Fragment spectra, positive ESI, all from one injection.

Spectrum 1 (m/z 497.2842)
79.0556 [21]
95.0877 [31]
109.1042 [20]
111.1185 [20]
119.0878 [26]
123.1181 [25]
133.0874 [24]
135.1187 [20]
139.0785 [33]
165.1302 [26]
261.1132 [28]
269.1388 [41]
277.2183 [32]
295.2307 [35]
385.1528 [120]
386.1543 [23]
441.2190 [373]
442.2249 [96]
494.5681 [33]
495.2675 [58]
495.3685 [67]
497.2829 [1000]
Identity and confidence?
C28H43NaO4P+; most likely C28H43O4P as [M+Na]+. No structure assigned. Another ion of the same compound would help confirm this. Confidence 0.85. It comes off at 8.2 min.
Annotated peaks: m/z 79.0556 C6H7+; m/z 95.0877 C7H11+; m/z 111.1185 C8H15+; m/z 119.0878 C9H11+; m/z 123.1181 C9H15+; m/z 135.1187 C10H15+; m/z 165.1302 C11H17O+; m/z 385.1528 C20H27NaO4P+; m/z 441.2190 C24H35NaO4P+; m/z 497.2829 precursor

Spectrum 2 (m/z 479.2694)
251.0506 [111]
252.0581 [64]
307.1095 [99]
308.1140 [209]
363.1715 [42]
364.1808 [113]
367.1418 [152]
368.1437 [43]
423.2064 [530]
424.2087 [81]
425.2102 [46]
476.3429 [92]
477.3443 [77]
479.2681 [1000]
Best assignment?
Ion formula probably C24H39N4O4S+. Another ion of the same compound would help confirm this. Confidence 0.50. It comes off at 8.3 min.
Annotated peaks: m/z 307.1095 C15H19N2O3S+; m/z 363.1715 C19H27N2O3S+; m/z 367.1418 C16H23N4O4S+; m/z 423.2064 C20H31N4O4S+; m/z 479.2681 precursor

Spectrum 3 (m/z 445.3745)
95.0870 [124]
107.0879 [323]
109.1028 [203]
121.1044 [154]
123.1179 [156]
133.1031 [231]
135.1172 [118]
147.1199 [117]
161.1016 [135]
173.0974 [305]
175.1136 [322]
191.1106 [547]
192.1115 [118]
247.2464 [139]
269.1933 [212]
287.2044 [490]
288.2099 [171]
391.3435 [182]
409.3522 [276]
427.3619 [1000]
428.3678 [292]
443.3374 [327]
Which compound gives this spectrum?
Precursor loses 2 H2O to 409.3522, 3 H2O to 391.3435. Small ions: 109.1028 C8H13+, 107.0879 C8H11+, 95.0870 C7H11+. Formula candidates: C26H53O3S+ (score 0.10, explains 75%). It comes off at 8.3 min.

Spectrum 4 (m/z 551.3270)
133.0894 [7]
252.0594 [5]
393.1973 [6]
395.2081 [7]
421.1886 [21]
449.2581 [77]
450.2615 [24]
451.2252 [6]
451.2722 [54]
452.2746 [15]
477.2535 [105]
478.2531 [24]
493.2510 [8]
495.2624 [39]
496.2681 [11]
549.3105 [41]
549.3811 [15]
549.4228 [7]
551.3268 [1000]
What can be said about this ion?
C33H44FN2O4+; most likely C33H43FN2O4 as [M+H]+. No structure assigned. A better scan would help confirm this. Confidence 0.71. It comes off at 8.4 min.
Possible structures for C33H43FN2O4 [M+H]+ (probability): Cc1nc2c(cc(C3CCC(C)(C)CC3)n2C)c(-c2cc(F)c3c(c2C)CCCO3)c1C(OC(C)(C)C)C(=O)O (0.27); none of these (0.73)
Annotated peaks: m/z 393.1973 C24H26FN2O2+; m/z 395.2081 C25H28FO3+; m/z 451.2252 C28H32FO4+; m/z 477.2535 C29H34FN2O3+; m/z 493.2510 C29H34FN2O4+; m/z 495.2624 C29H36FN2O4+; m/z 551.3268 precursor

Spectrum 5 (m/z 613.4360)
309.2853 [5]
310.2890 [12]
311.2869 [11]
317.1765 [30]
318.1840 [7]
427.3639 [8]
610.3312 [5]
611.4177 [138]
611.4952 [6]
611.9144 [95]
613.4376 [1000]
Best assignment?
Ion formula probably C32H62NaO9+. Another ion of the same compound would help confirm this. It comes off at 8.5 min.

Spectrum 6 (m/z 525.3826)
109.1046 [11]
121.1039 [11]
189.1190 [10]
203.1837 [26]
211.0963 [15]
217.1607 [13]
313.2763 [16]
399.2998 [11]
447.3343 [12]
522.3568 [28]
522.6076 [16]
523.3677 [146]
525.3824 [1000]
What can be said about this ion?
C28H54NaO7+; most likely C28H54O7 as [M+Na]+. No structure assigned. It comes off at 8.6 min.

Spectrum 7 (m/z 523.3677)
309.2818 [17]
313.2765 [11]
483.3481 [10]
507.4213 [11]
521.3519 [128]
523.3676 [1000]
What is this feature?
Ion formula probably C28H52NaO7+. A better scan would help confirm this. It comes off at 8.6 min.

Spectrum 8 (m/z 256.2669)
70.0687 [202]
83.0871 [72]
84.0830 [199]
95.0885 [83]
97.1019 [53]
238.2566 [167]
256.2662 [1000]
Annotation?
C16H34NO+; most likely C16H33NO as [M+H]+. No structure assigned. Confidence 0.96. It comes off at 8.7 min.
Annotated peaks: m/z 83.0871 C6H11+; m/z 84.0830 C5H10N+; m/z 97.1019 C7H13+; m/z 238.2566 C16H32N+; m/z 256.2662 precursor

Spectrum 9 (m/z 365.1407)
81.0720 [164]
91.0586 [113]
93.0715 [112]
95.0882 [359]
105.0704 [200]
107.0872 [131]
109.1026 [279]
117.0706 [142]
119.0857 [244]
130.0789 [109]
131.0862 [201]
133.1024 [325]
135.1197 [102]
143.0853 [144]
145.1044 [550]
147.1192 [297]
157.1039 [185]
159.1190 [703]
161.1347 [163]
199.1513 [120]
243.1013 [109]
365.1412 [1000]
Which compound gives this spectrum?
Ion formula probably C22H21O5+. Confidence 0.64. It comes off at 8.8 min.
Annotated peaks: m/z 81.0720 C6H9+; m/z 93.0715 C7H9+; m/z 105.0704 C8H9+; m/z 107.0872 C8H11+; m/z 109.1026 C8H13+; m/z 117.0706 C9H9+; m/z 119.0857 C9H11+; m/z 131.0862 C10H11+; m/z 133.1024 C10H13+; m/z 143.0853 C11H11+; m/z 147.1192 C11H15+; m/z 157.1039 C12H13+; m/z 159.1190 C12H15+; m/z 243.1013 C15H15O3+; m/z 365.1412 precursor

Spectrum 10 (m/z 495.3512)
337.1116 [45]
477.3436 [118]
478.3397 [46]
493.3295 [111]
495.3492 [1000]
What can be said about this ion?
Ion formula probably C30H48NaO4+. A better scan would help confirm this. It comes off at 8.8 min.

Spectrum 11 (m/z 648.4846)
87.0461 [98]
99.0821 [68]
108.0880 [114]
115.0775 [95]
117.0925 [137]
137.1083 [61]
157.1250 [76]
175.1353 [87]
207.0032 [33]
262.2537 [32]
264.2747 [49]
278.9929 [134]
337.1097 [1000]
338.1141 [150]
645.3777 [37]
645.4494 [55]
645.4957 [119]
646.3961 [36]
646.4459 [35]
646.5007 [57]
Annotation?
Small ions: 157.1250 C9H17O2+, 87.0461 C4H7O2+. It comes off at 8.9 min.

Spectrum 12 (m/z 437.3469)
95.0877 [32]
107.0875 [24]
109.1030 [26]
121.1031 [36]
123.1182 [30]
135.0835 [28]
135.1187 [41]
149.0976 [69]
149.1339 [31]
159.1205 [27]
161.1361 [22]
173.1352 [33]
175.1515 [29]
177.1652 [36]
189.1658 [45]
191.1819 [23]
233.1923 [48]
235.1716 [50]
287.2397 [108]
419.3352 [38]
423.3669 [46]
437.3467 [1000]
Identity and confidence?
C30H45O2+; most likely C30H44O2 as [M+H]+. No structure assigned. A better scan would help confirm this. Confidence 0.70. It comes off at 8.9 min.
Possible structures for C30H44O2 [M+H]+ (probability): CC1CCC2(C)CCC3(C)C(=CC(=O)C4C5(C)C=CC(=O)C(C)(C)C5CCC43C)C2C1C (in silico) (0.10); CC1(C)CCC2(C)CCC3(C)C(=CC(=O)C4C5(C)C=CC(=O)C(C)(C)C5CCC43C)C2C1 (in silico) (0.09); none of these (0.81)
Annotated peaks: m/z 95.0877 C7H11+; m/z 107.0875 C8H11+; m/z 109.1030 C8H13+; m/z 121.1031 C9H13+; m/z 123.1182 C9H15+; m/z 135.1187 C10H15+; m/z 149.0976 C10H13O+; m/z 149.1339 C11H17+; m/z 173.1352 C13H17+; m/z 177.1652 C13H21+; m/z 189.1658 C14H21+; m/z 191.1819 C14H23+; m/z 233.1923 C16H25O+; m/z 235.1716 C15H23O2+; m/z 287.2397 C20H31O+; m/z 419.3352 C30H43O+; m/z 437.3467 precursor

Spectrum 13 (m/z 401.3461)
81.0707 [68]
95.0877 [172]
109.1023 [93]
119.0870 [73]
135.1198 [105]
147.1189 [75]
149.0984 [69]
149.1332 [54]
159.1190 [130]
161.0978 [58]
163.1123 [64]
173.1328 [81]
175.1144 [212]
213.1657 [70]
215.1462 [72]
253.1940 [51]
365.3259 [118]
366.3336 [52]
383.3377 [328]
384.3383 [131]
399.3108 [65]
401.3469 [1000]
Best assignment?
C27H45O2+; most likely C27H44O2 as [M+H]+. No structure assigned. Class: Steroids and steroid derivatives. A better scan would help confirm this. Confidence 0.89. It comes off at 8.9 min.
Possible structures for C27H44O2 [M+H]+ (probability): 7-Oxocholesterol, CC(C)CCCC(C)C1CCC2C3C(=O)C=C4CC(O)CCC4(C)C3CCC12C (0.46); CC(C)CCCC(C)C1CC(O)C2C3CC=C4CC(=O)CCC4(C)C3CCC12C (0.09); CC(C)CCCC(C)C1CCC2C3=C(C(=O)CC21C)C1(C)CCC(O)CC1CC3 (0.05); CC(C)CCCC(C)C1CCC2C3C(=O)C=C4CCCC(O)C4(C)C3CCC12C (0.03); none of these (0.37)
Annotated peaks: m/z 81.0707 C6H9+; m/z 95.0877 C7H11+; m/z 109.1023 C8H13+; m/z 119.0870 C9H11+; m/z 147.1189 C11H15+; m/z 149.0984 C10H13O+; m/z 149.1332 C11H17+; m/z 159.1190 C12H15+; m/z 161.0978 C11H13O+; m/z 163.1123 C11H15O+; m/z 173.1328 C13H17+; m/z 175.1144 C12H15O+; m/z 213.1657 C16H21+; m/z 215.1462 C15H19O+; m/z 365.3259 C27H41+; m/z 401.3469 precursor

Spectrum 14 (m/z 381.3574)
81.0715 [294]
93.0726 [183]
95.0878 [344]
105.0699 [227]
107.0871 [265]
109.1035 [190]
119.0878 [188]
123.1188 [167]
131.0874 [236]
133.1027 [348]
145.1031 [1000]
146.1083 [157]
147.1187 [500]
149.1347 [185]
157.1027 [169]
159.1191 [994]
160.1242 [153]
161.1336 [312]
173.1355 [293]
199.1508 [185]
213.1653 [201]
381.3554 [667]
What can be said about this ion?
C28H45+; most likely C28H48O2 as [M+H-2H2O]+. No structure assigned. Confidence 0.72. It comes off at 9.0 min.
Annotated peaks: m/z 81.0715 C6H9+; m/z 95.0878 C7H11+; m/z 105.0699 C8H9+; m/z 107.0871 C8H11+; m/z 109.1035 C8H13+; m/z 119.0878 C9H11+; m/z 123.1188 C9H15+; m/z 131.0874 C10H11+; m/z 133.1027 C10H13+; m/z 145.1031 C11H13+; m/z 147.1187 C11H15+; m/z 149.1347 C11H17+; m/z 157.1027 C12H13+; m/z 159.1191 C12H15+; m/z 161.1336 C12H17+; m/z 173.1355 C13H17+; m/z 199.1508 C15H19+; m/z 213.1653 C16H21+; m/z 381.3554 precursor

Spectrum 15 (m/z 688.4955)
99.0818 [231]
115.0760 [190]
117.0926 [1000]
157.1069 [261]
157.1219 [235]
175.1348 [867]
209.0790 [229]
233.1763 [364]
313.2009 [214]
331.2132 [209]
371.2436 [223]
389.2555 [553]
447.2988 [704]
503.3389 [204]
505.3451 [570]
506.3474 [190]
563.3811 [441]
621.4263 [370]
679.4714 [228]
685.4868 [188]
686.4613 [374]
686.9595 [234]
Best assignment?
Ion formula probably C37H70NO10+. It comes off at 9.0 min.
Annotated peaks: m/z 99.0818 C6H11O+; m/z 115.0760 C6H11O2+; m/z 117.0926 C6H13O2+; m/z 157.1219 C9H17O2+; m/z 175.1348 C9H19O3+; m/z 233.1763 C12H25O4+; m/z 313.2009 C17H29O5+; m/z 331.2132 C17H31O6+; m/z 371.2436 C20H35O6+; m/z 389.2555 C20H37O7+; m/z 447.2988 C23H43O8+; m/z 505.3451 C26H49O9+; m/z 563.3811 C29H55O10+

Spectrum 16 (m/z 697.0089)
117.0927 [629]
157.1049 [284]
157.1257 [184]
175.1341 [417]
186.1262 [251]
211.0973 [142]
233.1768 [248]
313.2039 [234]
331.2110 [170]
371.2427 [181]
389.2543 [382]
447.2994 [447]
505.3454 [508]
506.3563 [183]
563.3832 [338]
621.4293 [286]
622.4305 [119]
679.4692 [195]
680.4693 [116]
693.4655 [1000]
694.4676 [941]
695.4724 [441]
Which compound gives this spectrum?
No confident match or formula. It comes off at 9.0 min.

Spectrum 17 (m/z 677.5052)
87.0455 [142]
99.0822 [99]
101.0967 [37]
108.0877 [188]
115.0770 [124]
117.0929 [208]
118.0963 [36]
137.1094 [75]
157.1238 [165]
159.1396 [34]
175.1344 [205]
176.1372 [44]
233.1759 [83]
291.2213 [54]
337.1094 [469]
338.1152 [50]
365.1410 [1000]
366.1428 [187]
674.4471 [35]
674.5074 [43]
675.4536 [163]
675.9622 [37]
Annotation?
Ion formula probably C37H70N2NaO7+. A better scan would help confirm this. It comes off at 9.1 min.

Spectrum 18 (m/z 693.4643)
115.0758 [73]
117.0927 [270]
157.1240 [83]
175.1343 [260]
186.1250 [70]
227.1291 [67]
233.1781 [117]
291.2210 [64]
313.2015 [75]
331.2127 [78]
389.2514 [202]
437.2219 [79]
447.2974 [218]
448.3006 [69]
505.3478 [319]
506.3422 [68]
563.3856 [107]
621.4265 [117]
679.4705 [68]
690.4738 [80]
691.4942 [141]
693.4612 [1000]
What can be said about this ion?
Ion formula probably C37H66NaO10+. It comes off at 9.1 min.
Annotated peaks: m/z 115.0758 C6H11O2+; m/z 117.0927 C6H13O2+; m/z 157.1240 C9H17O2+; m/z 175.1343 C9H19O3+; m/z 233.1781 C12H25O4+; m/z 291.2210 C15H31O5+; m/z 437.2219 C21H34NaO8+; m/z 505.3478 C28H50NaO6+; m/z 693.4612 precursor

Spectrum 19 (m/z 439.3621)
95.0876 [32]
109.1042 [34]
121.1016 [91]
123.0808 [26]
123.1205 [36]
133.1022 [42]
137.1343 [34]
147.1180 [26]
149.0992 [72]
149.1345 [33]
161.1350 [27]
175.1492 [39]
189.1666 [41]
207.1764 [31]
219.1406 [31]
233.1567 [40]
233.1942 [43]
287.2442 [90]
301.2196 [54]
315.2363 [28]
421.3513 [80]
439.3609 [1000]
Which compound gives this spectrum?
C30H47O2+; most likely C30H46O2 as [M+H]+. No structure assigned. Class: Prenol lipids. A better scan would help confirm this. Confidence 0.78. It comes off at 9.2 min.
Annotated peaks: m/z 95.0876 C7H11+; m/z 121.1016 C9H13+; m/z 123.0808 C8H11O+; m/z 133.1022 C10H13+; m/z 137.1343 C10H17+; m/z 147.1180 C11H15+; m/z 149.1345 C11H17+; m/z 161.1350 C12H17+; m/z 175.1492 C13H19+; m/z 189.1666 C14H21+; m/z 207.1764 C14H23O+; m/z 219.1406 C14H19O2+; m/z 233.1567 C15H21O2+; m/z 301.2196 C20H29O2+; m/z 315.2363 C21H31O2+; m/z 421.3513 C30H45O+; m/z 439.3609 precursor

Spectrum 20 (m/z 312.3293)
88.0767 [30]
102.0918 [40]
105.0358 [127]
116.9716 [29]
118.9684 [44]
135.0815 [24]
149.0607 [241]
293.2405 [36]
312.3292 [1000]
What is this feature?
Ion formula C20H42NO+; adduct and structure open. A better scan would help confirm this. It comes off at 9.2 min.

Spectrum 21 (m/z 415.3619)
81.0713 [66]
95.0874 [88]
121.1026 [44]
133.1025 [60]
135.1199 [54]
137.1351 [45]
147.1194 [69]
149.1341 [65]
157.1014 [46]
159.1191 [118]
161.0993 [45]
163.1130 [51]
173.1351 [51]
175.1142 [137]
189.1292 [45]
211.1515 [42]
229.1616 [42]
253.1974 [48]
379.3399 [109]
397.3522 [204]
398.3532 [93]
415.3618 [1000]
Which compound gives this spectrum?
C28H47O2+; most likely C28H46O2 as [M+H]+. No structure assigned. Class: Steroids and steroid derivatives. Confidence 0.82. It comes off at 9.2 min.
Possible structures for C28H46O2 [M+H]+ (probability): CC(C)C(C)CCC(C)C1CCC2C3C(C=O)=C4CC(O)CCC4(C)C3CCC12C (0.17); 7-Ketocampesterol, CC(C)C(C)CCC(C)C1CCC2C3C(=O)C=C4CC(O)CCC4(C)C3CCC12C (0.12); CCC(CCCC1CCC2C3C(=O)C=C4CC(O)CCC4(C)C3CCC12C)C(C)C (0.03); none of these (0.68)
Annotated peaks: m/z 81.0713 C6H9+; m/z 95.0874 C7H11+; m/z 121.1026 C9H13+; m/z 133.1025 C10H13+; m/z 137.1351 C10H17+; m/z 147.1194 C11H15+; m/z 149.1341 C11H17+; m/z 157.1014 C12H13+; m/z 159.1191 C12H15+; m/z 163.1130 C11H15O+; m/z 173.1351 C13H17+; m/z 175.1142 C12H15O+; m/z 189.1292 C13H17O+; m/z 211.1515 C16H19+; m/z 229.1616 C16H21O+; m/z 379.3399 C28H43+; m/z 397.3522 C28H45O+; m/z 415.3618 precursor

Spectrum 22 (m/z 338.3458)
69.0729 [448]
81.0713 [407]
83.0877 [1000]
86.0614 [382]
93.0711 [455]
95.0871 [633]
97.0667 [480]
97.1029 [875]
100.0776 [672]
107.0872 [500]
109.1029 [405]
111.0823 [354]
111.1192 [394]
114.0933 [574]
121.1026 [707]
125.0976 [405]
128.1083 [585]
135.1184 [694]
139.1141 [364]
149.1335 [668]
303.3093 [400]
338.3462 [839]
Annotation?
C22H44NO+; most likely C22H43NO as [M+H]+. No structure assigned. Class: Fatty Acyls. Confidence 0.96. It comes off at 9.2 min.
Annotated peaks: m/z 81.0713 C6H9+; m/z 83.0877 C6H11+; m/z 86.0614 C4H8NO+; m/z 93.0711 C7H9+; m/z 95.0871 C7H11+; m/z 97.0667 C6H9O+; m/z 97.1029 C7H13+; m/z 100.0776 C5H10NO+; m/z 107.0872 C8H11+; m/z 109.1029 C8H13+; m/z 111.0823 C7H11O+; m/z 111.1192 C8H15+; m/z 114.0933 C6H12NO+; m/z 121.1026 C9H13+; m/z 125.0976 C8H13O+; m/z 128.1083 C7H14NO+; m/z 135.1184 C10H15+; m/z 139.1141 C9H15O+; m/z 149.1335 C11H17+; m/z 303.3093 C22H39+; m/z 338.3462 precursor

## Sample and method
Organism or sample type: Homo sapiens
Instrument: maXis
Preparation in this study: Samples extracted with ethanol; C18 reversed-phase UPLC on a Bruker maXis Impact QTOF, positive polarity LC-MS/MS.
Material: oral cavity swab
Method: C18 RP-UPLC maXis Impact positive mode
Clinical group: healthy late preterm infant
